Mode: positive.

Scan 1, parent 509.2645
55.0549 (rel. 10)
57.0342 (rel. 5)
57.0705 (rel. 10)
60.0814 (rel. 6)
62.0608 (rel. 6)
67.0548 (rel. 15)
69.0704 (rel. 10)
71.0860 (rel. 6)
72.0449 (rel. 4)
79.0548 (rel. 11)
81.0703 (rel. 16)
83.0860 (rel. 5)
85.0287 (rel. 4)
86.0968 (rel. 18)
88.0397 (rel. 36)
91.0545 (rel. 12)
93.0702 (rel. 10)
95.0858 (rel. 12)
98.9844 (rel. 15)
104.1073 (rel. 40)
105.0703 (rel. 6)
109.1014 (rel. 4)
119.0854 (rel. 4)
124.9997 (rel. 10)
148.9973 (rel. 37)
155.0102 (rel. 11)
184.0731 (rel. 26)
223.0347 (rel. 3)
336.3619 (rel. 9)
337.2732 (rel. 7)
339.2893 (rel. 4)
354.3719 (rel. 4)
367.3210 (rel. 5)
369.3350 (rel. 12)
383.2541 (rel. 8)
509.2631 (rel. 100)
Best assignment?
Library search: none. No formula scored well. Fragments with one fitting formula: 119.0854 C9H11+, 109.1014 C8H13+, 105.0703 C8H9+, 104.1073 C5H14NO+, 95.0858 C7H11+, 93.0702 C7H9+, 91.0545 C7H7+, 88.0397 C3H6NO2+, 86.0968 C5H12N+, 85.0287 C4H5O2+, 83.0860 C6H11+, 81.0703 C6H9+, 79.0548 C6H7+, 72.0449 C3H6NO+, 71.0860 C5H11+, 69.0704 C5H9+, 67.0548 C5H7+, 62.0608 C2H8NO+, 60.0814 C3H10N+, 57.0705 C4H9+, 57.0342 C3H5O+, 55.0549 C4H7+. Often a marker: 104.1073 (choline), 91.0545 (benzyl or tropylium); isomers are possible. Eluted at 3.3 min.

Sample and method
Source: Mus musculus
Instrument: Q Exactive Plus
Study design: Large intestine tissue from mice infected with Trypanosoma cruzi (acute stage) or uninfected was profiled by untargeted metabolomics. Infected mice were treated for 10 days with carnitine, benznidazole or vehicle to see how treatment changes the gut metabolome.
Sample metadata: material: large intestine tissue; health: uninfected; intestine segment position: C; time: 10 days of treatment; treatment: none (uninfected)
Dataset: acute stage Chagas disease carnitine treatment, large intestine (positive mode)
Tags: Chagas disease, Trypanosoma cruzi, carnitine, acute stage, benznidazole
